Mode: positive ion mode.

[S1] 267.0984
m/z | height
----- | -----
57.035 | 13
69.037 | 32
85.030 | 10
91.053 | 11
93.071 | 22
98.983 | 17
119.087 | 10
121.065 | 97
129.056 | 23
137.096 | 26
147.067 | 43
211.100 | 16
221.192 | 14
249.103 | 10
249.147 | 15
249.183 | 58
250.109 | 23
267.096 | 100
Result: Fragments with one fitting formula: 137.096 C9H13O+, 121.065 C8H9O+, 91.053 C7H7+. tR 0.5 min.

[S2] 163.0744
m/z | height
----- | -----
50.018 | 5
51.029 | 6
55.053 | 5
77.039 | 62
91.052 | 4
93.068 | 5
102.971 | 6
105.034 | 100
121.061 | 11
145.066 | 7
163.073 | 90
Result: Formula candidates: C10H11O2+, score 0.82. Under C10H11O2+: peaks explained: 105.034 C7H5O+, 77.039 C6H5+, 55.053 C4H7+. tR 0.5 min.

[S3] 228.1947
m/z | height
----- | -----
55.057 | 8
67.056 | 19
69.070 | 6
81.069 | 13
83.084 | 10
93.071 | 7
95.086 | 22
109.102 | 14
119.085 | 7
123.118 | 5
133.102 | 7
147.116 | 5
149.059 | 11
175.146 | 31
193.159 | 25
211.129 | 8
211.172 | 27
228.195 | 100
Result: Tentatively 13-aminotridec-8-enoic acid, NCCCCC=CCCCCCCC(=O)O or a related isomer (C13H25NO2, [M+H]+). Likely class: Fatty Acyls. (p = 0.69). tR 0.5 min.
Fragment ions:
228.195 = precursor
193.159 = C13H21O+ (H2O + NH3 lost)
175.146 = C13H19+ (2 H2O + NH3 lost)
147.116 = C11H15+ (C2H11NO2 lost)
119.085 = C9H11+
109.102 = C8H13+
95.086 = C7H11+
83.084 = C6H11+
81.069 = C6H9+
69.070 = C5H9+
Chance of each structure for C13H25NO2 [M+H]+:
13-aminotridec-8-enoic acid, NCCCCC=CCCCCCCC(=O)O: 0.69
1-(heptan-2-ylamino)cyclopentane-1-carboxylic acid, CCCCCC(C)NC1(C(=O)O)CCCC1: 0.03
none of these: 0.28

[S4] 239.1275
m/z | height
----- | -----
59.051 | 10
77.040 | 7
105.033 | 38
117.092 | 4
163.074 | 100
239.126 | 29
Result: C13H19O4+; most likely C13H18O4 as [M+H]+. No structure assigned. This scan alone may not settle the call. (p = 0.92). tR 0.5 min.
Fragment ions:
239.126 = precursor
163.074 = C10H11O2+ (C3H8O2 lost)
105.033 = C7H5O+
Chance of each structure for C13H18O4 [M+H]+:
1-(2-hydroxypropoxy)propan-2-yl benzoate, CC(O)COCC(C)OC(=O)c1ccccc1: 0.16
1-(1-hydroxypropan-2-yloxy)propan-2-yl benzoate, CC(CO)OCC(C)OC(=O)c1ccccc1: 0.05
2-(2-hydroxypropoxy)propyl benzoate, CC(O)COC(C)COC(=O)c1ccccc1: 0.03
3-(3-hydroxypropoxy)propyl benzoate, O=C(OCCCOCCCO)c1ccccc1: 0.03
none of these: 0.73

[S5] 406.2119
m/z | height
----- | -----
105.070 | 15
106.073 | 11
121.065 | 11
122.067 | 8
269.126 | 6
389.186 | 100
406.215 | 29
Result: Precursor loses NH3 to 389.186. Fragments with one fitting formula: 105.070 C8H9+. tR 0.6 min.

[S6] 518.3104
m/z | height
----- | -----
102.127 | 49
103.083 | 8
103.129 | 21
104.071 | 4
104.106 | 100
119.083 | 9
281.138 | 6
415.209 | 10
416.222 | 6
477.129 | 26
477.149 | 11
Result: Fragments with one fitting formula: 104.106 C5H14NO+, 102.127 C6H16N+. Commonly read as 104.106 (choline), though other structures fit. Formula candidates: C29H44NO7+, score 0.17. tR 0.6 min.

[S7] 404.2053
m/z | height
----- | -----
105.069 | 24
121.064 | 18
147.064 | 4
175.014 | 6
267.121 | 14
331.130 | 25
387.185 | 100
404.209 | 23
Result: C22H30NO6+; most likely C22H26O6 as [M+NH4]+. No structure assigned. Some main peaks are unassigned, so the spectrum may be mixed. tR 0.6 min.

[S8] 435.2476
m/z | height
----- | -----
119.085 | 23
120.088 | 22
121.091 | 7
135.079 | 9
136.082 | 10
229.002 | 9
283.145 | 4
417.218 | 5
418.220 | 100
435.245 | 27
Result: Precursor loses NH3 to 418.220. Fragments with one fitting formula: 119.085 C9H11+. tR 0.7 min.

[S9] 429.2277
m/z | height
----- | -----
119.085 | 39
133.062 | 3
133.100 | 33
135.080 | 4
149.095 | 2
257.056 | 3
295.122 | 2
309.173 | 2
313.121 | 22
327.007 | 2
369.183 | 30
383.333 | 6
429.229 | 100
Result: C25H33O6+; most likely C25H32O6 as [M+H]+. No structure assigned. (p = 0.72). tR 0.8 min.
Fragment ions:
429.229 = precursor
313.121 = C22H17O2+
149.095 = C10H13O+
135.080 = C9H11O+
133.100 = C10H13+
119.085 = C9H11+
Chance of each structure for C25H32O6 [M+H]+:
Cc1ccc(C2OC3COC(c4ccc(C(C)C)cc4)OC3C(C(O)CO)O2)cc1C: 0.12
Cc1ccc(C2OCC3OC(c4ccc(C(C)C)cc4)OC(C(O)CO)C3O2)cc1C: 0.06
none of these: 0.82

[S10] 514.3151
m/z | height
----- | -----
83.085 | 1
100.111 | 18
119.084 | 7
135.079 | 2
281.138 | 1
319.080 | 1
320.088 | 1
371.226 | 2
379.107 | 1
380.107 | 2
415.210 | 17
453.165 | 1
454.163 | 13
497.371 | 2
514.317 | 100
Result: Fragments with one fitting formula: 100.111 C6H14N+, 83.085 C6H11+. tR 0.8 min.

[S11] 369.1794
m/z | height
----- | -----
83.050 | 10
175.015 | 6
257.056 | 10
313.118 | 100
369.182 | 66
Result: Tentative composition C21H25N2O4+. (p = 0.73). tR 0.8 min.
Fragment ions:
369.182 = precursor
313.118 = C17H17N2O4+ (C4H8 lost)
257.056 = C13H9N2O4+
83.050 = C5H7O+

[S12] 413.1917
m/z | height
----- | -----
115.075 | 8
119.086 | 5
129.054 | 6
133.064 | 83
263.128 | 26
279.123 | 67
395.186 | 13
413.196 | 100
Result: Fragments with one fitting formula: 119.086 C9H11+. Formula candidates: C19H29N2O8+, score 0.18. tR 0.8 min.

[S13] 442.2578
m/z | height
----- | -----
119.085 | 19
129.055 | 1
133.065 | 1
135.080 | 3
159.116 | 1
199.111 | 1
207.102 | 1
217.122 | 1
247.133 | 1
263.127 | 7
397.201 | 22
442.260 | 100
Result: Tentative composition C26H36NO5+. (p = 0.56). tR 0.9 min.
Fragment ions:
442.260 = precursor
397.201 = C24H29O5+ (C2H7N lost)
263.127 = C15H19O4+
247.133 = C15H19O3+
217.122 = C14H17O2+
207.102 = C12H15O3+
199.111 = C14H15O+
159.116 = C12H15+
135.080 = C9H11O+
133.065 = C9H9O+
129.055 = C6H9O3+
119.085 = C9H11+

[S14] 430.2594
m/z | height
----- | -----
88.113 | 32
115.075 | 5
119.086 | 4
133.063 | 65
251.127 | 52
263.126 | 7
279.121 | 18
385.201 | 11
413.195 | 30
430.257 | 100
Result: Precursor loses C2H7N to 385.201. Formula candidates: C25H36NO5+, score 0.69. Under C25H36NO5+: fragment formulas: 385.201 C23H29O5+, 279.121 C15H19O5+, 263.126 C15H19O4+, 251.127 C14H19O4+, 133.063 C9H9O+, 119.086 C9H11+, 115.075 C6H11O2+, 88.113 C5H14N+. tR 0.9 min.

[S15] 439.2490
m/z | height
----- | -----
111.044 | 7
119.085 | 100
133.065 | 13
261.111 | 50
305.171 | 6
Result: Tentative composition C27H35O5+. (p = 0.57). tR 0.9 min.
Fragment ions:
261.111 = C15H17O4+
133.065 = C9H9O+
119.085 = C9H11+
111.044 = C6H7O2+

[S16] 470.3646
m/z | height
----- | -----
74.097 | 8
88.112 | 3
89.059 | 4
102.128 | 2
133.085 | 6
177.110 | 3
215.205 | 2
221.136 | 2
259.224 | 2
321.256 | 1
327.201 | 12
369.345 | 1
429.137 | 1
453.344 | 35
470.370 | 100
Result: Tentative composition C23H52NO8+. tR 0.9 min.

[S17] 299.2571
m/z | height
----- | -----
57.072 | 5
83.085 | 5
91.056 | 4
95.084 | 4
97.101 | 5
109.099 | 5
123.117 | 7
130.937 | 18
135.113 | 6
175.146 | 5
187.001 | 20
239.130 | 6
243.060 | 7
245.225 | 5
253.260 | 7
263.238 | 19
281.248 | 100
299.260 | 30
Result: C18H35O3+; most likely C18H34O3 as [M+H]+. No structure assigned. This scan alone may not settle the call. (p = 0.76). tR 1.0 min.
Fragment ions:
299.260 = precursor
281.248 = C18H33O2+ (H2O lost)
245.225 = C18H29+ (3 H2O lost)
123.117 = C9H15+
97.101 = C7H13+
95.084 = C7H11+
83.085 = C6H11+
Chance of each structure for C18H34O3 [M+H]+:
10-Oxooctadecanoic acid, CCCCCCCCC(=O)CCCCCCCCC(=O)O: 0.10
12-Oxooctadecanoic acid, CCCCCCC(=O)CCCCCCCCCCC(=O)O: 0.06
4-Oxooctadecanoic acid, CCCCCCCCCCCCCCC(=O)CCC(=O)O: 0.03
none of these: 0.81

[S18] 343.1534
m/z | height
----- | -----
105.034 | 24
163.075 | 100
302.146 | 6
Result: Tentatively Di(propylene glycol) dibenzoate, CC(COCC(C)OC(=O)c1ccccc1)OC(=O)c1ccccc1 (C20H22O5, [M+H]+). (p = 0.69). tR 1.0 min.
Fragment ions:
163.075 = C10H11O2+
105.034 = C7H5O+
Chance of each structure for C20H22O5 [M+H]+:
Di(propylene glycol) dibenzoate, CC(COCC(C)OC(=O)c1ccccc1)OC(=O)c1ccccc1: 0.69
2-(2-benzoyloxypropoxy)propyl benzoate, CC(COC(=O)c1ccccc1)OCC(C)OC(=O)c1ccccc1: 0.09
3-(3-benzoyloxypropoxy)propyl benzoate, O=C(OCCCOCCCOC(=O)c1ccccc1)c1ccccc1: 0.08
2-(1-benzoyloxypropan-2-yloxy)propyl benzoate, CC(COC(=O)c1ccccc1)OC(C)COC(=O)c1ccccc1: 0.08
none of these: 0.06

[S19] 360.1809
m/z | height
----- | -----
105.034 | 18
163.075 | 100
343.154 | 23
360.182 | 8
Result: Tentatively Di(propylene glycol) dibenzoate, CC(COCC(C)OC(=O)c1ccccc1)OC(=O)c1ccccc1 or a related isomer (C20H22O5, [M+NH4]+). (p = 0.58). tR 1.0 min.
Fragment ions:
360.182 = precursor
343.154 = C20H23O5+ (NH3 lost)
163.075 = C10H11O2+
105.034 = C7H5O+
Chance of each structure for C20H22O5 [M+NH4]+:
Di(propylene glycol) dibenzoate, CC(COCC(C)OC(=O)c1ccccc1)OC(=O)c1ccccc1: 0.40
3-(3-benzoyloxypropoxy)propyl benzoate, O=C(OCCCOCCCOC(=O)c1ccccc1)c1ccccc1: 0.08
2-(2-benzoyloxypropoxy)propyl benzoate, CC(COC(=O)c1ccccc1)OCC(C)OC(=O)c1ccccc1: 0.04
2-(1-benzoyloxypropan-2-yloxy)propyl benzoate, CC(COC(=O)c1ccccc1)OC(C)COC(=O)c1ccccc1: 0.03
none of these: 0.45

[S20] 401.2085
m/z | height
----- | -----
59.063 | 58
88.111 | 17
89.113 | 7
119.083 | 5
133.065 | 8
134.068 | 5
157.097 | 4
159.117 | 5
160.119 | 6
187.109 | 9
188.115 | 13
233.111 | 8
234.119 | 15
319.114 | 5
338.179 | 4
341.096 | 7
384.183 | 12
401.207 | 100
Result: Fragments with one fitting formula: 159.117 C12H15+, 88.111 C5H14N+. tR 1.0 min.

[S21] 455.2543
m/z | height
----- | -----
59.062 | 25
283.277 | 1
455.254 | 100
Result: The ion is C26H35N2O5+. This ion alone may not settle the call. tR 1.0 min.

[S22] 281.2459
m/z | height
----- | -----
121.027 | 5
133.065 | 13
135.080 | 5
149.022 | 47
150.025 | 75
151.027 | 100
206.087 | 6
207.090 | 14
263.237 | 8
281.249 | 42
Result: The ion is C18H33O2+. May be an in-source fragment. Some main peaks are unassigned, so the spectrum may be mixed. tR 1.0 min.

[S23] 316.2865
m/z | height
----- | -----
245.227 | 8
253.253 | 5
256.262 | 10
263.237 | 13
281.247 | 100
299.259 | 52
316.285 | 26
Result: C18H38NO3+; most likely C18H34O3 as [M+NH4]+. No structure assigned. Likely class: Fatty Acyls. (p = 0.77). tR 1.0 min.
Fragment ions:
316.285 = precursor
299.259 = C18H35O3+ (NH3 lost)
281.247 = C18H33O2+ (H2O + NH3 lost)
263.237 = C18H31O+ (2 H2O + NH3 lost)
256.262 = C16H34NO+ (C2H4O2 lost)
253.253 = C17H33O+ (CH5NO2 lost)
245.227 = C18H29+ (H9NO3 lost)
Chance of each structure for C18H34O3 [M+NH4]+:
12-Oxooctadecanoic acid, CCCCCCC(=O)CCCCCCCCCCC(=O)O: 0.30
10-Oxooctadecanoic acid, CCCCCCCCC(=O)CCCCCCCCC(=O)O: 0.11
9-Oxooctadecanoic acid, CCCCCCCCCC(=O)CCCCCCCC(=O)O: 0.06
8-oxo-octadecanoic acid, CCCCCCCCCCC(=O)CCCCCCC(=O)O: 0.03
none of these: 0.50

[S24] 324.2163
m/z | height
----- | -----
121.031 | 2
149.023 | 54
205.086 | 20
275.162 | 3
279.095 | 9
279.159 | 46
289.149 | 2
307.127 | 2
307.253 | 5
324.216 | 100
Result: The ion is C18H30NO4+. This scan alone may not settle the call. (p = 0.96). tR 1.0 min.
Fragment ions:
324.216 = precursor
279.159 = C16H23O4+ (C2H7N lost)
275.162 = C17H23O3+ (CH7NO lost)
149.023 = C8H5O3+

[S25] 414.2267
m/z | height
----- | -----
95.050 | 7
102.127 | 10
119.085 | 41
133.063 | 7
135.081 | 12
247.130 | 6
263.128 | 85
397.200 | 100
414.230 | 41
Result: C24H32NO5+; most likely C24H28O5 as [M+NH4]+. No structure assigned. (p = 0.86). tR 1.0 min.
Fragment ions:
414.230 = precursor
397.200 = C24H29O5+ (NH3 lost)
263.128 = C15H19O4+
133.063 = C9H9O+
119.085 = C9H11+
95.050 = C6H7O+

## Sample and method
Sample origin: Mus musculus
Study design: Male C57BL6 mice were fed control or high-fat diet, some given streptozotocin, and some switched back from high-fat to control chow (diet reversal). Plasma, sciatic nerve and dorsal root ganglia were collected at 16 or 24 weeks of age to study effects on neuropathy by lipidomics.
Treatment: control diet
Material: sciatic nerve
Strain: C57BL/6
Time: 24 weeks of age
Project: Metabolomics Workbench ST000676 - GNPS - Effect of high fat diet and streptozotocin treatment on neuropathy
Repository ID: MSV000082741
